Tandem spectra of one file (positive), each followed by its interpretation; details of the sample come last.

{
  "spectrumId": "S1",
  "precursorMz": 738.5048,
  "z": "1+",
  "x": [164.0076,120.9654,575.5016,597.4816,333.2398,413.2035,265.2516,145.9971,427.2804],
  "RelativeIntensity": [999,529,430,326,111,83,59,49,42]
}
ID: Ion C39H74NNaO8P+, likely [M+Na]+ of C39H74NO8P; structure open. Likely class: Glycerophospholipids. Retention 13.0 min.
Assigned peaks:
- 145.9971: C2H6NNaO3P+
- 164.0076: C2H8NNaO4P+
- 265.2516: C18H33O+
- 333.2398: C21H33O3+
- 413.2035: C19H35NaO6P+
- 575.5016: C37H67O4+
- 597.4816: C37H66NaO4+

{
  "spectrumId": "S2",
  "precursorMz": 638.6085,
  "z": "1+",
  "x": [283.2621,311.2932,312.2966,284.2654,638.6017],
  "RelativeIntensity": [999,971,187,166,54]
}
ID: Tentative composition C40H80NO4+. Retention 13.0 min.
Assigned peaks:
- 283.2621: C18H35O2+
- 311.2932: C20H39O2+
- 638.6017: C40H80NO4+ (precursor)

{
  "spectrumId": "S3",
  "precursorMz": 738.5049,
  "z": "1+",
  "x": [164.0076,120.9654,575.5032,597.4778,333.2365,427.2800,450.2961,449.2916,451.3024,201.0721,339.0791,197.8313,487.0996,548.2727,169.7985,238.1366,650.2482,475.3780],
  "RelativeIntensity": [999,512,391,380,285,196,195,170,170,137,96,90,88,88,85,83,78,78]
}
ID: Probably PE 34:2, C39H74NO8P, as [M+Na]+. Retention 13.0 min.

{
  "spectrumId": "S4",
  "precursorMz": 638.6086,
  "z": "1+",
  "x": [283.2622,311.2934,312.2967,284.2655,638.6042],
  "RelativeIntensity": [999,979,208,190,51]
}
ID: Tentative composition C40H80NO4+. Retention 13.2 min.
Assigned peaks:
- 283.2622: C18H35O2+
- 311.2934: C20H39O2+
- 638.6042: C40H80NO4+ (precursor)

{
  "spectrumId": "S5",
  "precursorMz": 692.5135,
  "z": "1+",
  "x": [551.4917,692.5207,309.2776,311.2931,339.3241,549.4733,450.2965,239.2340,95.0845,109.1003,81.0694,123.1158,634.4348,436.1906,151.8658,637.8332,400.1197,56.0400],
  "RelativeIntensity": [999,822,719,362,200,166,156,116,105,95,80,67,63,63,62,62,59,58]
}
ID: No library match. No formula scored well. Precursor loses C2H8NO4P to 551.4917. By mass alone: 123.1158 C9H15+, 109.1003 C8H13+, 95.0845 C7H11+, 81.0694 C6H9+. Retention 13.2 min.

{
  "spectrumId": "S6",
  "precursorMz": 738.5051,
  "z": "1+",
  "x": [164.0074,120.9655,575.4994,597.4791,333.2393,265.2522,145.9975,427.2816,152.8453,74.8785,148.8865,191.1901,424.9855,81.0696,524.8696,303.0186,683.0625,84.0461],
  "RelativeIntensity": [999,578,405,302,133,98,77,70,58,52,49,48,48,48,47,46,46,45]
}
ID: Ion C39H74NNaO8P+, likely [M+Na]+ of C39H74NO8P; structure open. Likely class: Glycerophospholipids. Retention 13.3 min.
Assigned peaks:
- 81.0696: C6H9+
- 145.9975: C2H6NNaO3P+
- 164.0074: C2H8NNaO4P+
- 265.2522: C18H33O+
- 333.2393: C19H34NaO3+

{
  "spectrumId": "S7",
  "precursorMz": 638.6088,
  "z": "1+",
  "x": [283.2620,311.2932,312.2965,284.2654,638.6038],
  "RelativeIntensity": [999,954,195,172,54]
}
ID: Tentative composition C40H80NO4+. Retention 13.4 min.
Assigned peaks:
- 283.2620: C18H35O2+
- 311.2932: C20H39O2+
- 638.6038: C40H80NO4+ (precursor)

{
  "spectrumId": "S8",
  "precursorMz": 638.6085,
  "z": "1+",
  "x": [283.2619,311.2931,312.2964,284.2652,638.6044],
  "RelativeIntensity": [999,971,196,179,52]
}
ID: Tentative composition C40H80NO4+. Retention 13.4 min.
Assigned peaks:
- 283.2619: C18H35O2+
- 311.2931: C20H39O2+
- 638.6044: C40H80NO4+ (precursor)

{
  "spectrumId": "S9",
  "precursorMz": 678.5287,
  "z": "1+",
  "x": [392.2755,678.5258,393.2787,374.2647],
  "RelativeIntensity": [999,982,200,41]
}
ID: Ion C38H73NNaO7+, likely [M+Na]+ of C38H73NO7; structure open. Retention 13.5 min.
Assigned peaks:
- 374.2647: C21H37NNaO3+
- 392.2755: C21H39NNaO4+
- 678.5258: C38H73NNaO7+ (precursor)

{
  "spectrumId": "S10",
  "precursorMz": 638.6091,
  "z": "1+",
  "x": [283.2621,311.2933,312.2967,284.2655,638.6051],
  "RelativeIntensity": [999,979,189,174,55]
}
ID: Tentative composition C40H80NO4+. Retention 13.6 min.
Assigned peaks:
- 283.2621: C18H35O2+
- 311.2933: C20H39O2+
- 638.6051: C40H80NO4+ (precursor)

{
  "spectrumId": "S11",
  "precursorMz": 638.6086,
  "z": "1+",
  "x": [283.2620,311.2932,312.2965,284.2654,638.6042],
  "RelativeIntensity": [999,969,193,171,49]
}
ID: Tentative composition C40H80NO4+. Retention 13.6 min.
Assigned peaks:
- 283.2620: C18H35O2+
- 311.2932: C20H39O2+
- 638.6042: C40H80NO4+ (precursor)

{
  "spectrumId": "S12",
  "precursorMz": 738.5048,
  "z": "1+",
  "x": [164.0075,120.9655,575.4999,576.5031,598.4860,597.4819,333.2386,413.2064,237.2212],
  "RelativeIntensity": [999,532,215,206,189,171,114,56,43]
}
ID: Probably PE 34:2, C39H74NO8P, as [M+Na]+. Retention 13.7 min.
Assigned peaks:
- 164.0075: C2H8NNaO4P+
- 333.2386: C19H34NaO3+
- 413.2064: C21H34O6P+
- 597.4819: C37H66NaO4+

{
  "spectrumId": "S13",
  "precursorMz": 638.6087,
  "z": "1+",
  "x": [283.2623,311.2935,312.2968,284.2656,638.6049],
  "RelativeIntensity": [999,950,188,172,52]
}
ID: Tentative composition C40H80NO4+. Retention 13.8 min.
Assigned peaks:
- 283.2623: C18H35O2+
- 311.2935: C20H39O2+
- 638.6049: C40H80NO4+ (precursor)

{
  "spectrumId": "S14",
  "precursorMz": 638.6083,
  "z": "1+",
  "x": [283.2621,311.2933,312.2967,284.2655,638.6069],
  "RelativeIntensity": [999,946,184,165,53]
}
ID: Tentative composition C40H80NO4+. Retention 13.8 min.
Assigned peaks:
- 283.2621: C18H35O2+
- 311.2933: C20H39O2+
- 638.6069: C40H80NO4+ (precursor)

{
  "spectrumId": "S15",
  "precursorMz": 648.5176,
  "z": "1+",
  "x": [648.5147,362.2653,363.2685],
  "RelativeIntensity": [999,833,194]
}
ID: Tentative composition C37H71NNaO6+. Retention 13.9 min.
Assigned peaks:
- 362.2653: C20H37NNaO3+
- 648.5147: C37H71NNaO6+ (precursor)

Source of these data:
Source given for the study: environmental samples
Mass spectrometer: LTQ Orbitrap Elite
Run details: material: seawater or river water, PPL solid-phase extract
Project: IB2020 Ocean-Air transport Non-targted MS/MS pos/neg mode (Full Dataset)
